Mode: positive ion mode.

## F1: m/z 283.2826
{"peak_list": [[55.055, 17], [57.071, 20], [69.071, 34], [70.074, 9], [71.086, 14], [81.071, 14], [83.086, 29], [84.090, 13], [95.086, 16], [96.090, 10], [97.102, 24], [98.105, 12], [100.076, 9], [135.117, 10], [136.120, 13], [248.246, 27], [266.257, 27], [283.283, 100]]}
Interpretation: Neutral losses: NH3 to 266.257, H2O + NH3 to 248.246. Small ions: 83.086 C6H11+, 81.071 C6H9+.

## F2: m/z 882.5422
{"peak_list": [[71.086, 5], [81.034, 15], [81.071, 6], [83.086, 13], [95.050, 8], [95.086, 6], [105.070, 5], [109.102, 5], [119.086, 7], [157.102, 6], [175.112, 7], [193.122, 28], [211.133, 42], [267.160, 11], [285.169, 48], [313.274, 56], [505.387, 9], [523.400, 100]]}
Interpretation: Ion C43H80NO17+, likely [M+NH4]+ of C43H76O17; structure open.
Peak assignments: 71.086: C5H11+; 81.034: C5H5O+; 81.071: C6H9+; 83.086: C6H11+; 95.050: C6H7O+; 95.086: C7H11+; 105.070: C8H9+; 109.102: C8H13+; 119.086: C9H11+; 157.102: C12H13+; 175.112: C12H15O+; 193.122: C12H17O2+; 211.133: C12H19O3+; 267.160: C15H23O4+; 285.169: C15H25O5+; 313.274: C19H37O3+; 523.400: C31H55O6+

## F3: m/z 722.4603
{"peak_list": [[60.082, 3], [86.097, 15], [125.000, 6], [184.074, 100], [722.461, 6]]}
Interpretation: Likely the lipid PC 28:2;O3 (C36H68NO11P, [M+H]+).
Peak assignments: 86.097: C5H12N+; 125.000: C2H6O4P+; 184.074: C5H15NO4P+; 722.461: precursor

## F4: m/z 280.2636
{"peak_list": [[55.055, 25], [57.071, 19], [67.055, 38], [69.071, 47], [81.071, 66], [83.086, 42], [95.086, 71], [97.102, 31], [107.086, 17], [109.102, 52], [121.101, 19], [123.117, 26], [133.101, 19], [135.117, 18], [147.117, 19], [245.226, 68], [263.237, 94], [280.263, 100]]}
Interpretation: A weak lead: FA 18:2 amide, C18H33NO, [M+H]+.
Peak assignments: 55.055: C4H7+; 57.071: C4H9+; 67.055: C5H7+; 69.071: C5H9+; 81.071: C6H9+; 83.086: C6H11+; 95.086: C7H11+; 97.102: C7H13+; 107.086: C8H11+; 109.102: C8H13+; 121.101: C9H13+; 123.117: C9H15+; 133.101: C10H13+; 135.117: C10H15+; 147.117: C11H15+; 245.226: C18H29+ (H2O + NH3 lost); 263.237: C18H31O+ (NH3 lost); 280.263: precursor

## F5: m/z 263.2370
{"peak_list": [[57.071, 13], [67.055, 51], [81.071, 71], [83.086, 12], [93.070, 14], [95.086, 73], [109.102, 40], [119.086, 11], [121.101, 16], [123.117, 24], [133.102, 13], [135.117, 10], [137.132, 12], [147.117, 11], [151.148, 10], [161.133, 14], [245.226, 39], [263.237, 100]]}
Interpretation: Composition C18H31O+; not identified further.
Peak assignments: 57.071: C4H9+; 67.055: C5H7+; 81.071: C6H9+; 83.086: C6H11+; 93.070: C7H9+; 95.086: C7H11+; 109.102: C8H13+; 119.086: C9H11+; 121.101: C9H13+; 123.117: C9H15+; 133.102: C10H13+; 135.117: C10H15+; 137.132: C10H17+; 147.117: C11H15+; 151.148: C11H19+; 161.133: C12H17+; 245.226: C18H29+ (H2O lost); 263.237: precursor

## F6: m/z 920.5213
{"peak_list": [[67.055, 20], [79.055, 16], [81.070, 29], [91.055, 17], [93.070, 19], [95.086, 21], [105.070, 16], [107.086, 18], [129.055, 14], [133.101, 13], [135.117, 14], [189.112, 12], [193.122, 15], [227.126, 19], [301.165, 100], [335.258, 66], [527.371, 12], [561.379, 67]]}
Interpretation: Tentative composition C45H78NO18+.
Peak assignments: 67.055: C5H7+; 79.055: C6H7+; 81.070: C6H9+; 91.055: C7H7+; 93.070: C7H9+; 95.086: C7H11+; 105.070: C8H9+; 107.086: C8H11+; 129.055: C6H9O3+; 133.101: C10H13+; 135.117: C10H15+; 189.112: C9H17O4+; 193.122: C12H17O2+; 301.165: C15H25O6+; 561.379: C33H53O7+

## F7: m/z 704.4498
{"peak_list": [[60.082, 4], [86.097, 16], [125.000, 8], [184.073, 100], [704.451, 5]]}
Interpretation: A weak lead: PC 28:3;O2, C36H66NO10P, [M+H]+.
Peak assignments: 86.097: C5H12N+; 125.000: C2H6O4P+; 184.073: C5H15NO4P+; 704.451: precursor

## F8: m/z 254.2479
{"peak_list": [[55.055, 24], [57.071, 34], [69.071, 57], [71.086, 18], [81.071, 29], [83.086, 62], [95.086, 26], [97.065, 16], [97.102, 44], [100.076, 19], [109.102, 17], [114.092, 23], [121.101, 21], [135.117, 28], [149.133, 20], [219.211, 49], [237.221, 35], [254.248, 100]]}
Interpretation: Ion C16H32NO+, likely [M+H]+ of C16H31NO; structure open. Class: Fatty Acyls.
Peak assignments: 55.055: C4H7+; 57.071: C4H9+; 69.071: C5H9+; 71.086: C5H11+; 81.071: C6H9+; 83.086: C6H11+; 95.086: C7H11+; 97.065: C6H9O+; 97.102: C7H13+; 100.076: C5H10NO+; 109.102: C8H13+; 114.092: C6H12NO+; 121.101: C9H13+; 135.117: C10H15+; 219.211: C16H27+ (H2O + NH3 lost); 237.221: C16H29O+ (NH3 lost); 254.248: precursor

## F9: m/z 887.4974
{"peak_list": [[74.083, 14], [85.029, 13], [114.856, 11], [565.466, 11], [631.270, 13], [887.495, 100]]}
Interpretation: Tentative composition C43H76NaO17+. Another ion of the same compound would help confirm this.

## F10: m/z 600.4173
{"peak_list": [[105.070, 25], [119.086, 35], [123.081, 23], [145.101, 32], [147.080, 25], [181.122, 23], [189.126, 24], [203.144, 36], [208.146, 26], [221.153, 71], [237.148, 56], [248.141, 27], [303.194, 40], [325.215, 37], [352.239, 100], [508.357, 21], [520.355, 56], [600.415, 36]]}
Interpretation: Small ions: 145.101 C11H13+, 123.081 C8H11O+, 119.086 C9H11+, 105.070 C8H9+.

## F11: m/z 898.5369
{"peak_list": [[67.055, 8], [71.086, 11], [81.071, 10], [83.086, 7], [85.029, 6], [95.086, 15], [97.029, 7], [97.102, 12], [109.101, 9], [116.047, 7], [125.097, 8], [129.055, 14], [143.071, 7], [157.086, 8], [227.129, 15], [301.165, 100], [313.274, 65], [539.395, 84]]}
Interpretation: Ion C43H80NO18+, likely [M+NH4]+ of C43H76O18; structure open.
Peak assignments: 67.055: C5H7+; 71.086: C5H11+; 81.071: C6H9+; 83.086: C6H11+; 85.029: C4H5O2+; 95.086: C7H11+; 97.029: C5H5O2+; 97.102: C7H13+; 109.101: C8H13+; 125.097: C8H13O+; 129.055: C6H9O3+; 143.071: C7H11O3+; 157.086: C8H13O3+; 227.129: C12H19O4+; 301.165: C15H25O6+; 313.274: C19H37O3+; 539.395: C31H55O7+

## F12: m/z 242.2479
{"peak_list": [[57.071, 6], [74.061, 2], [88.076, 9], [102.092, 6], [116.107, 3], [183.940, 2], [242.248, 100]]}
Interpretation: [M+H]+ of C15H31NO; a weak lead is Pentadecanamide, CCCCCCCCCCCCCCC(N)=O or something close to it.
Possible structures for C15H31NO [M+H]+ (probability): Pentadecanamide, CCCCCCCCCCCCCCC(N)=O: 29%; something else: 71%
Peak assignments: 57.071: C4H9+; 74.061: C3H8NO+; 88.076: C4H10NO+; 102.092: C5H12NO+; 116.107: C6H14NO+; 242.248: precursor

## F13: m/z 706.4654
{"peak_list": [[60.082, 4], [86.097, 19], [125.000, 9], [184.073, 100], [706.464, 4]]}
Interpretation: Composition C36H69NO10P+; not identified further. Class: Glycerophospholipids.
Peak assignments: 86.097: C5H12N+; 125.000: C2H6O4P+; 184.073: C5H15NO4P+; 706.464: precursor

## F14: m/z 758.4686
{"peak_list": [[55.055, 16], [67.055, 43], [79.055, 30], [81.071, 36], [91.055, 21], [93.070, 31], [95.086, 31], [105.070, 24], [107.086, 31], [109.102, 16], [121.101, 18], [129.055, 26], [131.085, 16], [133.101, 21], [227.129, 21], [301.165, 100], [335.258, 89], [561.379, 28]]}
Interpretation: Ion C39H68NO13+, likely [M+NH4]+ of C39H64O13; structure open.
Peak assignments: 55.055: C4H7+; 67.055: C5H7+; 79.055: C6H7+; 81.071: C6H9+; 91.055: C7H7+; 93.070: C7H9+; 95.086: C7H11+; 105.070: C8H9+; 107.086: C8H11+; 109.102: C8H13+; 121.101: C9H13+; 129.055: C6H9O3+; 131.085: C10H11+; 133.101: C10H13+; 227.129: C12H19O4+; 301.165: C15H25O6+; 335.258: C21H35O3+; 561.379: C33H53O7+

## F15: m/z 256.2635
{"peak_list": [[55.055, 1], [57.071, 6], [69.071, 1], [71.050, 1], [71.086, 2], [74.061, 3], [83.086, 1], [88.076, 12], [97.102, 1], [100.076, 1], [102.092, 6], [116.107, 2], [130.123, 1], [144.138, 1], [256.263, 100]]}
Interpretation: [M+H]+ of C16H33NO; probably Palmitamide, CCCCCCCCCCCCCCCC(N)=O or a near isomer. Class: Fatty Acyls.
Possible structures for C16H33NO [M+H]+ (probability): Palmitamide, CCCCCCCCCCCCCCCC(N)=O: 88%; something else: 12%
Peak assignments: 55.055: C4H7+; 57.071: C4H9+; 69.071: C5H9+; 71.050: C4H7O+; 71.086: C5H11+; 74.061: C3H8NO+; 83.086: C6H11+; 88.076: C4H10NO+; 97.102: C7H13+; 100.076: C5H10NO+; 102.092: C5H12NO+; 116.107: C6H14NO+; 130.123: C7H16NO+; 144.138: C8H18NO+; 256.263: precursor
